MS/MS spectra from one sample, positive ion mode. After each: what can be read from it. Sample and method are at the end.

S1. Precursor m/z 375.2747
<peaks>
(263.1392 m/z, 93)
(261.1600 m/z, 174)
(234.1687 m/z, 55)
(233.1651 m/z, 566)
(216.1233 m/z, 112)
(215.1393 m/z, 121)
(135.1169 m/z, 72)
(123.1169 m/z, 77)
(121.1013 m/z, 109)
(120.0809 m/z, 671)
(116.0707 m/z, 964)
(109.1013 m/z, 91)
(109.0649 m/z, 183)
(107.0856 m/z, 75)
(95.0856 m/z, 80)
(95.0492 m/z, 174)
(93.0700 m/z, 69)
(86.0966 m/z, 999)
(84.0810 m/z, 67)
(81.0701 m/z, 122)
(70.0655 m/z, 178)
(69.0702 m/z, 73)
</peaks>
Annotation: Fragments with one fitting formula: 135.1169 C10H15+, 123.1169 C9H15+, 120.0809 C8H10N+, 116.0707 C5H10NO2+, 109.1013 C8H13+, 109.0649 C7H9O+, 107.0856 C8H11+, 95.0856 C7H11+, 95.0492 C6H7O+, 93.0700 C7H9+, 86.0966 C5H12N+, 84.0810 C5H10N+, 81.0701 C6H9+, 70.0655 C4H8N+, 69.0702 C5H9+. Eluted at 2.6 min.

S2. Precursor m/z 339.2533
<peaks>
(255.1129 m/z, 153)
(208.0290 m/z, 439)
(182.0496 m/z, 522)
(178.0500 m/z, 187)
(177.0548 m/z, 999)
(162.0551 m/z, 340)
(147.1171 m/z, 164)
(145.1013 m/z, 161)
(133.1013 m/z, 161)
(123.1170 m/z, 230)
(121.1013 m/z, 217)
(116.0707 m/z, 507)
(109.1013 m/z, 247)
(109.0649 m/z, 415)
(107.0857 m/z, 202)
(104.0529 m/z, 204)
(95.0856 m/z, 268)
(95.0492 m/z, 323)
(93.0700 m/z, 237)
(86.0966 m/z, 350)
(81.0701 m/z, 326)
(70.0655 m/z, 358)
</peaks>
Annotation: Fragments with one fitting formula: 147.1171 C11H15+, 123.1170 C9H15+, 116.0707 C5H10NO2+, 109.1013 C8H13+, 109.0649 C7H9O+, 107.0857 C8H11+, 95.0856 C7H11+, 95.0492 C6H7O+, 93.0700 C7H9+, 86.0966 C5H12N+, 81.0701 C6H9+, 70.0655 C4H8N+. Eluted at 2.6 min.

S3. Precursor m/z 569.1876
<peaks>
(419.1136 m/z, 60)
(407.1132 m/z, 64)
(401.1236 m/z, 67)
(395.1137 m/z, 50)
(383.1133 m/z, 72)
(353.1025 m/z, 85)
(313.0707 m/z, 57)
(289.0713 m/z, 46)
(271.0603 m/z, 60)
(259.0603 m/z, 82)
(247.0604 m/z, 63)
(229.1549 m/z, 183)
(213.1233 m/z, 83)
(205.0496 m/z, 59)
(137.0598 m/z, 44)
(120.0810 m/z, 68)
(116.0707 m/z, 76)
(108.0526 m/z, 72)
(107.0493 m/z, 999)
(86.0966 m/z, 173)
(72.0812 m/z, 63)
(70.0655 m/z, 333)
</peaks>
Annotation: Fragments with one fitting formula: 120.0810 C8H10N+, 116.0707 C5H10NO2+, 107.0493 C7H7O+, 86.0966 C5H12N+, 72.0812 C4H10N+, 70.0655 C4H8N+. Eluted at 2.7 min.

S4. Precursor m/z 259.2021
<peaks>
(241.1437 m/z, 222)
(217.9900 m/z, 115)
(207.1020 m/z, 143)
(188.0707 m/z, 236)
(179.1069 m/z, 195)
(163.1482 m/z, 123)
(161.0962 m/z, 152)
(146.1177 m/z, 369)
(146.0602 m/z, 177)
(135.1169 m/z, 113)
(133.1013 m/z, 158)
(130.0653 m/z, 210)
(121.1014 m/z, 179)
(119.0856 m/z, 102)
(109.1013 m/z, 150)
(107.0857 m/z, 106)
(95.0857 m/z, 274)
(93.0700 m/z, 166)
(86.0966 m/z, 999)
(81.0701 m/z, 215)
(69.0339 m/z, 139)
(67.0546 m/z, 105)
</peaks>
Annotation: Formula candidates: C13H27N2O3+ 0.13. Fragments with one fitting formula: 163.1482 C12H19+, 146.1177 C7H16NO2+, 135.1169 C10H15+, 109.1013 C8H13+, 107.0857 C8H11+, 95.0857 C7H11+, 93.0700 C7H9+, 86.0966 C5H12N+, 81.0701 C6H9+, 69.0339 C4H5O+, 67.0546 C5H7+. Eluted at 2.8 min.

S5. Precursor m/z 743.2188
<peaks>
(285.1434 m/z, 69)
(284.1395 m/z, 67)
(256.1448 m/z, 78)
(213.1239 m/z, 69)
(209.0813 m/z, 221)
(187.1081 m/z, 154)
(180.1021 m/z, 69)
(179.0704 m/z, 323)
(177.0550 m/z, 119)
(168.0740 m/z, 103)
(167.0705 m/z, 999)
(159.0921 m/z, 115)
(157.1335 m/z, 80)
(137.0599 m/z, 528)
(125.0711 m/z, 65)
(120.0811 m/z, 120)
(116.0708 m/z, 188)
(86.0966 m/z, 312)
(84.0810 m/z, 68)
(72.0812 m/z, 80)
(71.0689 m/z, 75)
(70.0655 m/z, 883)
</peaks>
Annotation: Fragments with one fitting formula: 167.0705 C9H11O3+, 159.0921 C10H11N2+, 157.1335 C8H17N2O+, 137.0599 C8H9O2+, 125.0711 C6H9N2O+, 120.0811 C8H10N+, 116.0708 C5H10NO2+, 86.0966 C5H12N+, 84.0810 C5H10N+, 72.0812 C4H10N+, 70.0655 C4H8N+. Eluted at 2.9 min.

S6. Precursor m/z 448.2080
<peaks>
(121.0842 m/z, 33)
(120.0809 m/z, 770) = C8H10N+
(117.0739 m/z, 35)
(116.0707 m/z, 999) = C5H10NO2+
(86.0966 m/z, 48) = C5H12N+
(81.0701 m/z, 27)
(70.0655 m/z, 218) = C4H8N+
</peaks>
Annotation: C22H30N3O7+; most likely C22H29N3O7 as [M+H]+. No structure assigned. Class: Carboxylic acids and derivatives. Eluted at 3.1 min.

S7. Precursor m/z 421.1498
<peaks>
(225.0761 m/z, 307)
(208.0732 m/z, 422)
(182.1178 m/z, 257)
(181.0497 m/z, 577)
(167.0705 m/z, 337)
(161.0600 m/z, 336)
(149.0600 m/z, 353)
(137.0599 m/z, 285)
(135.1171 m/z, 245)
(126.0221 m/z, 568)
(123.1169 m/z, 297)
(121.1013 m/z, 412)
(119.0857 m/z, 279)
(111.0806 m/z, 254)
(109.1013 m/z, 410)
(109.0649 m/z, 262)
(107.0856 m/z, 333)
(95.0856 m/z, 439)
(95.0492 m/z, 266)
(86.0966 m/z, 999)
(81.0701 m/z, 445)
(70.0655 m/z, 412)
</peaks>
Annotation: Fragments with one fitting formula: 167.0705 C9H11O3+, 137.0599 C8H9O2+, 135.1171 C10H15+, 123.1169 C9H15+, 119.0857 C9H11+, 111.0806 C7H11O+, 109.1013 C8H13+, 109.0649 C7H9O+, 107.0856 C8H11+, 95.0856 C7H11+, 95.0492 C6H7O+, 86.0966 C5H12N+, 81.0701 C6H9+, 70.0655 C4H8N+. Eluted at 3.1 min.

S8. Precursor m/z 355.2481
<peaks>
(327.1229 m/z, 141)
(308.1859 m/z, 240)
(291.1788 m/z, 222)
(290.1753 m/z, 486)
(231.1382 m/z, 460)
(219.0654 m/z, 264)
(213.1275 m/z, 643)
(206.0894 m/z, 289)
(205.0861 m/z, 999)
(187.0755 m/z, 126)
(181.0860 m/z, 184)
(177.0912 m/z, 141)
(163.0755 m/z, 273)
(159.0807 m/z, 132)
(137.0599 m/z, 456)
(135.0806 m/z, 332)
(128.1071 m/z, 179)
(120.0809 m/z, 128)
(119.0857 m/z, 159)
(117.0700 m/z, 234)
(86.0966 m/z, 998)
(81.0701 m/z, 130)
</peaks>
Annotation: Fragments with one fitting formula: 137.0599 C8H9O2+, 135.0806 C9H11O+, 128.1071 C7H14NO+, 120.0809 C8H10N+, 119.0857 C9H11+, 117.0700 C9H9+, 86.0966 C5H12N+, 81.0701 C6H9+. Eluted at 3.1 min.

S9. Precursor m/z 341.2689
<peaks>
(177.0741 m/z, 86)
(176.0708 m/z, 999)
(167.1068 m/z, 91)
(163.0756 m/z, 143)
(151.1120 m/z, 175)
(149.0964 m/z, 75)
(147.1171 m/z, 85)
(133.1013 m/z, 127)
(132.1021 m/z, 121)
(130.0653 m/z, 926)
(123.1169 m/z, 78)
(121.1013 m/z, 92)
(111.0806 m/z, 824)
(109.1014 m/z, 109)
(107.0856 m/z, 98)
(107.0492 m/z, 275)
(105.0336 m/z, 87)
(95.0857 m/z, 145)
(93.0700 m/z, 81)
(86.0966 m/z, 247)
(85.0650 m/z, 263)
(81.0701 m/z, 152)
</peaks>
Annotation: Fragments with one fitting formula: 167.1068 C10H15O2+, 151.1120 C10H15O+, 132.1021 C6H14NO2+, 130.0653 C9H8N+, 123.1169 C9H15+, 111.0806 C7H11O+, 109.1014 C8H13+, 107.0856 C8H11+, 107.0492 C7H7O+, 95.0857 C7H11+, 93.0700 C7H9+, 86.0966 C5H12N+, 85.0650 C5H9O+, 81.0701 C6H9+. Eluted at 3.1 min.

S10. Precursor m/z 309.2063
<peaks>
(291.1959 m/z, 752) = C18H27O3+ loss of H2O
(273.1852 m/z, 569) = C18H25O2+ loss of 2 H2O
(156.0770 m/z, 999)
(156.0115 m/z, 875)
(133.1014 m/z, 426)
(131.0857 m/z, 379) = C10H11+
(125.0962 m/z, 549) = C8H13O+
(123.0806 m/z, 782) = C8H11O+
(121.1013 m/z, 561)
(121.0650 m/z, 377) = C8H9O+
(119.0857 m/z, 450) = C9H11+
(109.1013 m/z, 430) = C8H13+
(109.0649 m/z, 442) = C7H9O+
(107.0856 m/z, 585) = C8H11+
(105.0700 m/z, 362) = C8H9+
(99.0805 m/z, 471) = C6H11O+
(95.0856 m/z, 550) = C7H11+
(93.0700 m/z, 611) = C7H9+
(85.0287 m/z, 389) = C4H5O2+
(81.0701 m/z, 915) = C6H9+
(79.0545 m/z, 403) = C6H7+
(67.0547 m/z, 386) = C5H7+
</peaks>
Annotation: The ion is C18H29O4+. Eluted at 3.2 min.

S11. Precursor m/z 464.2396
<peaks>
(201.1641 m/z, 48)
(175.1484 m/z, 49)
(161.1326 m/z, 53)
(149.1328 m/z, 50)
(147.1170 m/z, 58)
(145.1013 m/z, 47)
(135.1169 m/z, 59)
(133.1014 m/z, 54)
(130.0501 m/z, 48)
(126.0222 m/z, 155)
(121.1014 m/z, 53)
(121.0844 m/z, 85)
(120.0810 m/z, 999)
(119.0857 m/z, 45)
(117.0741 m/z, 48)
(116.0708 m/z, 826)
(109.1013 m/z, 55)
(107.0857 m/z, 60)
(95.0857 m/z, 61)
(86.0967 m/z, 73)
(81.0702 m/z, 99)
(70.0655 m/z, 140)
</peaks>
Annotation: Formula candidates: C23H34N3O7+ 0.53. The first would be C23H33N3O7 as [M+H]+. If C23H34N3O7+: main product ions: 201.1641 C15H21+, 175.1484 C13H19+, 161.1326 C12H17+, 149.1328 C11H17+, 147.1170 C11H15+, 145.1013 C11H13+, 135.1169 C10H15+, 130.0501 C5H8NO3+, 120.0810 C8H10N+, 119.0857 C9H11+, 116.0708 C5H10NO2+, 109.1013 C8H13+, 107.0857 C8H11+, 95.0857 C7H11+, 86.0967 C5H12N+, 81.0702 C6H9+, 70.0655 C4H8N+. Eluted at 3.3 min.

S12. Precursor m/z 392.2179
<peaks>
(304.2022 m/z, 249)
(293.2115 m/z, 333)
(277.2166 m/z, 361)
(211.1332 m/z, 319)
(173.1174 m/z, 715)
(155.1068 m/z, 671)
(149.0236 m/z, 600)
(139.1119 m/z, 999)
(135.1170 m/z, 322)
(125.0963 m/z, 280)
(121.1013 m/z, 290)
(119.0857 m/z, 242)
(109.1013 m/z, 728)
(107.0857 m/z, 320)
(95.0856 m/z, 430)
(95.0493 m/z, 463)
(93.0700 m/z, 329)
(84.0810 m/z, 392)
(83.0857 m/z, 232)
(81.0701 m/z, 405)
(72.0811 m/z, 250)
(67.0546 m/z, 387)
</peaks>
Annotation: Formula candidates: C20H30N3O5+ 0.79. The first would be C20H29N3O5 as [M+H]+. If C20H30N3O5+: fragments: 304.2022 C17H26N3O2+, 293.2115 C18H29O3+, 277.2166 C18H29O2+, 211.1332 C12H19O3+, 173.1174 C9H17O3+, 155.1068 C9H15O2+, 149.0236 C8H5O3+, 139.1119 C9H15O+, 135.1170 C10H15+, 125.0963 C8H13O+, 119.0857 C9H11+, 109.1013 C8H13+, 107.0857 C8H11+, 95.0856 C7H11+, 95.0493 C6H7O+, 93.0700 C7H9+, 84.0810 C5H10N+, 83.0857 C6H11+, 81.0701 C6H9+, 72.0811 C4H10N+, 67.0546 C5H7+. Eluted at 3.4 min.

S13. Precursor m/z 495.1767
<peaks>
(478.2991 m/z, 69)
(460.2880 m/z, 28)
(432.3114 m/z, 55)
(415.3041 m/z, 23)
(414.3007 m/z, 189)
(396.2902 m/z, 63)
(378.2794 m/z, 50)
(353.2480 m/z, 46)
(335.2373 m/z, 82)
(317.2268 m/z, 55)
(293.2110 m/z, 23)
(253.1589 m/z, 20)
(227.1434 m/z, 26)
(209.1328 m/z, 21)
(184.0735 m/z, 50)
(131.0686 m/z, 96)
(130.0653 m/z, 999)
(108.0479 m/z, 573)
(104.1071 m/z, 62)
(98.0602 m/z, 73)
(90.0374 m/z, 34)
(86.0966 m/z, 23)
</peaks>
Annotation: Fragments with one fitting formula: 130.0653 C9H8N+, 104.1071 C5H14NO+, 98.0602 C5H8NO+. Eluted at 3.4 min.

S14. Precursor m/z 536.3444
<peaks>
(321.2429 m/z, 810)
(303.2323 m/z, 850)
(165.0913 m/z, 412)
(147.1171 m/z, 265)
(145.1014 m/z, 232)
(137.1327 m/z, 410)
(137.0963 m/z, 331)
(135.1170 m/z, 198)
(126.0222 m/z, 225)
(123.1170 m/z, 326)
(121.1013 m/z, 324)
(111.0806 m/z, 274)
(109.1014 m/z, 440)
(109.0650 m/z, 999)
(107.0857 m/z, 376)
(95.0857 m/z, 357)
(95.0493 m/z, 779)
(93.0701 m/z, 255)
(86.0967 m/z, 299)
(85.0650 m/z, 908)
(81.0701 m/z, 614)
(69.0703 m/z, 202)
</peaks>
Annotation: Fragments with one fitting formula: 165.0913 C10H13O2+, 147.1171 C11H15+, 145.1014 C11H13+, 137.1327 C10H17+, 137.0963 C9H13O+, 135.1170 C10H15+, 123.1170 C9H15+, 111.0806 C7H11O+, 109.1014 C8H13+, 109.0650 C7H9O+, 107.0857 C8H11+, 95.0857 C7H11+, 95.0493 C6H7O+, 93.0701 C7H9+, 86.0967 C5H12N+, 85.0650 C5H9O+, 81.0701 C6H9+, 69.0703 C5H9+. Eluted at 3.4 min.

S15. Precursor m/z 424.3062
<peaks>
(389.2691 m/z, 334) = C24H37O4+ loss of H2O + NH3
(372.2619 m/z, 251)
(371.2585 m/z, 999) = C24H35O3+ loss of 2 H2O + NH3
(354.2513 m/z, 150)
(353.2480 m/z, 634) = C24H33O2+ loss of H9NO3
(335.2372 m/z, 136) = C24H31O+ loss of H11NO4
(325.2530 m/z, 153) = C23H33O+ loss of CH9NO4
(275.2010 m/z, 162) = C18H27O2+
(255.2110 m/z, 159)
(213.1640 m/z, 187) = C16H21+
(159.1171 m/z, 135) = C12H15+
(147.1170 m/z, 138) = C11H15+
(145.1014 m/z, 166) = C11H13+
(133.1014 m/z, 117)
(125.0963 m/z, 178) = C8H13O+
(121.1013 m/z, 166)
(119.0857 m/z, 117) = C9H11+
(109.1013 m/z, 121) = C8H13+
(107.0856 m/z, 305) = C8H11+
(95.0856 m/z, 162) = C7H11+
(93.0700 m/z, 131) = C7H9+
(81.0701 m/z, 165) = C6H9+
</peaks>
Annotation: [M+NH4]+ of C24H38O5; probably 3-alpha-7-beta-12-keto, CC(CCC(=O)O)C1CCC2C3C(O)CC4CC(O)CCC4(C)C3CC(=O)C12C or a near isomer. Class: Steroids and steroid derivatives. Eluted at 3.5 min.
Ranked candidates for C24H38O5 [M+NH4]+: 3-alpha-7-beta-12-keto, CC(CCC(=O)O)C1CCC2C3C(O)CC4CC(O)CCC4(C)C3CC(=O)C12C 0.22 | 3alpha,9alpha-Dihydroxy-11-oxo-5beta-cholan-24-oic Acid, CC(CCC(=O)O)C1CCC2C3CCC4CC(O)CCC4(C)C3(O)C(=O)CC12C 0.07 | CC(CCC(=O)O)C1CCC2C3CCC4CC(O)CC(=O)C4(C)C3CC(O)C12C 0.04 | CC(CCC(=O)O)C1CCC2C3OC(=O)CC4CC(O)CCC4(C)C3CCC12C 0.04 | not listed 0.63

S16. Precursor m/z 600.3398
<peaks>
(311.1606 m/z, 40)
(264.1429 m/z, 129)
(263.1394 m/z, 991) = C14H19N2O3+
(217.1339 m/z, 33)
(120.0810 m/z, 34)
(116.0708 m/z, 40)
(86.0966 m/z, 334) = C5H12N+
(71.0688 m/z, 34)
(70.0655 m/z, 999) = C4H8N+
</peaks>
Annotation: Best ion formula, uncertain: C31H46N5O7+. Eluted at 3.6 min.

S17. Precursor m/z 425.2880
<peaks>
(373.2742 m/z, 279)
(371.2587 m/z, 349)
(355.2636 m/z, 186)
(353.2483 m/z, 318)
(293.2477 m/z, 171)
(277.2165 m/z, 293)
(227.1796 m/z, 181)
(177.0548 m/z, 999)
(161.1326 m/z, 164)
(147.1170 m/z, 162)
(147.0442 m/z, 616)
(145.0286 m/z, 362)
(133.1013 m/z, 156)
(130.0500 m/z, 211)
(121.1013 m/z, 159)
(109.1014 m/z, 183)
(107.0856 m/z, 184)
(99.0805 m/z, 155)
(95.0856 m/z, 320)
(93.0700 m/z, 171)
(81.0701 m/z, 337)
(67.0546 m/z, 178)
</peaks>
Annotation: Fragments with one fitting formula: 161.1326 C12H17+, 147.1170 C11H15+, 130.0500 C5H8NO3+, 109.1014 C8H13+, 107.0856 C8H11+, 99.0805 C6H11O+, 95.0856 C7H11+, 93.0700 C7H9+, 81.0701 C6H9+, 67.0546 C5H7+. Eluted at 3.7 min.

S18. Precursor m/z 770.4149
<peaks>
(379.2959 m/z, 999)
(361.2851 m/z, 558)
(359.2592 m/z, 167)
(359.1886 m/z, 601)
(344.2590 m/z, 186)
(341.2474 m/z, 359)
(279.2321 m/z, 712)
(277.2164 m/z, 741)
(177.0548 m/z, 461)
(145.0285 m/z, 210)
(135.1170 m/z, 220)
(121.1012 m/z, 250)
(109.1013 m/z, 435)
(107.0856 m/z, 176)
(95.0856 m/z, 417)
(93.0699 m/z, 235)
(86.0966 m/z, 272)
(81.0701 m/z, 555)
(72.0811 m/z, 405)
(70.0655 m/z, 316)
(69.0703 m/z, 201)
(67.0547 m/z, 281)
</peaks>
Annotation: Fragments with one fitting formula: 135.1170 C10H15+, 109.1013 C8H13+, 107.0856 C8H11+, 95.0856 C7H11+, 93.0699 C7H9+, 86.0966 C5H12N+, 81.0701 C6H9+, 72.0811 C4H10N+, 70.0655 C4H8N+, 69.0703 C5H9+, 67.0547 C5H7+. Eluted at 3.8 min.

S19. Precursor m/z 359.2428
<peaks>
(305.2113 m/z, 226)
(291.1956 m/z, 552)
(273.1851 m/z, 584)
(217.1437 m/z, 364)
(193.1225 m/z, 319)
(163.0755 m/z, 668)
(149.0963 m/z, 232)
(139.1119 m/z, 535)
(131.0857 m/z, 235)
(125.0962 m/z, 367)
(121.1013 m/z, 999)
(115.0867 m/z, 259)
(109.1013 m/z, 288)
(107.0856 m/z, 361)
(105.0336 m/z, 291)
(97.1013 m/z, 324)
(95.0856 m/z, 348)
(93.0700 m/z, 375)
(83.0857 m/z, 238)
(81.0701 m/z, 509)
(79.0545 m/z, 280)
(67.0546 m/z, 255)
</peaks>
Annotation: Losses from the precursor: 3 H2O to 305.2113. Fragments with one fitting formula: 149.0963 C10H13O+, 139.1119 C9H15O+, 131.0857 C10H11+, 125.0962 C8H13O+, 115.0867 C5H11N2O+, 109.1013 C8H13+, 107.0856 C8H11+, 97.1013 C7H13+, 95.0856 C7H11+, 93.0700 C7H9+, 83.0857 C6H11+, 81.0701 C6H9+, 79.0545 C6H7+, 67.0546 C5H7+. Eluted at 4.0 min.

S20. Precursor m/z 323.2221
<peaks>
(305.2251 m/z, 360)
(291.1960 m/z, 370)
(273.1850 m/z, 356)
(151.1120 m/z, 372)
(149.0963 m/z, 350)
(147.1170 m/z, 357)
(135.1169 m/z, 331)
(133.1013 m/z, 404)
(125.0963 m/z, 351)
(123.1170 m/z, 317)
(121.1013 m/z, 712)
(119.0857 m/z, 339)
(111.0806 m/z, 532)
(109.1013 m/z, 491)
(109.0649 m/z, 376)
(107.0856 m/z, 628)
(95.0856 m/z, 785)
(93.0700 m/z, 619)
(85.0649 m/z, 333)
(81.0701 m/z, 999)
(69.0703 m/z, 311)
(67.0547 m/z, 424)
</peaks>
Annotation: Losses from the precursor: CH4O to 291.1960. Fragments with one fitting formula: 151.1120 C10H15O+, 149.0963 C10H13O+, 147.1170 C11H15+, 135.1169 C10H15+, 125.0963 C8H13O+, 123.1170 C9H15+, 119.0857 C9H11+, 111.0806 C7H11O+, 109.1013 C8H13+, 109.0649 C7H9O+, 107.0856 C8H11+, 95.0856 C7H11+, 93.0700 C7H9+, 85.0649 C5H9O+, 81.0701 C6H9+, 69.0703 C5H9+, 67.0547 C5H7+. Eluted at 4.0 min.

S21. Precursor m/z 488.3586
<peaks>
(357.2790 m/z, 613) = C24H37O2+
(277.2163 m/z, 219)
(218.1622 m/z, 318)
(217.1587 m/z, 391) = C15H21O+
(216.1022 m/z, 430) = C13H14NO2+
(205.1225 m/z, 330) = C13H17O2+
(165.0912 m/z, 999) = C10H13O2+
(159.1169 m/z, 234) = C12H15+
(147.1170 m/z, 220) = C11H15+
(135.1169 m/z, 390) = C10H15+
(133.1014 m/z, 283)
(121.1013 m/z, 446)
(116.0707 m/z, 212) = C5H10NO2+
(109.1013 m/z, 380) = C8H13+
(107.0856 m/z, 426) = C8H11+
(100.0757 m/z, 316) = C5H10NO+
(95.0857 m/z, 433) = C7H11+
(93.0700 m/z, 312) = C7H9+
(86.0966 m/z, 674) = C5H12N+
(85.0286 m/z, 547) = C4H5O2+
(81.0701 m/z, 448) = C6H9+
(69.0703 m/z, 219) = C5H9+
</peaks>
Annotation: Best ion formula, uncertain: C26H50NO7+. Eluted at 4.0 min.

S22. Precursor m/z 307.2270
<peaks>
(307.2269 m/z, 377) = C19H31O3+ precursor
(275.2010 m/z, 674) = C18H27O2+ loss of CH4O
(151.1118 m/z, 524) = C10H15O+
(150.0996 m/z, 850)
(149.0963 m/z, 999) = C10H13O+
(147.1170 m/z, 325) = C11H15+
(135.1170 m/z, 383) = C10H15+
(133.1012 m/z, 437)
(123.0806 m/z, 326) = C8H11O+
(121.1012 m/z, 473)
(119.0858 m/z, 401) = C9H11+
(109.1013 m/z, 394) = C8H13+
(107.0856 m/z, 488) = C8H11+
(105.0700 m/z, 335) = C8H9+
(95.0855 m/z, 692) = C7H11+
(95.0493 m/z, 355) = C6H7O+
(93.0700 m/z, 786) = C7H9+
(83.0857 m/z, 305) = C6H11+
(81.0701 m/z, 775) = C6H9+
(79.0544 m/z, 318) = C6H7+
(69.0703 m/z, 447) = C5H9+
(67.0546 m/z, 381) = C5H7+
</peaks>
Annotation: A weak lead: MG 16:3, C19H32O4, [M+H-H2O]+. Eluted at 4.0 min.

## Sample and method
Organism or sample type: Mus musculus
MS platform: Q Exactive
This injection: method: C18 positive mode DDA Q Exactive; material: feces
Data set: Maternal Infant Mouse Antibiotics
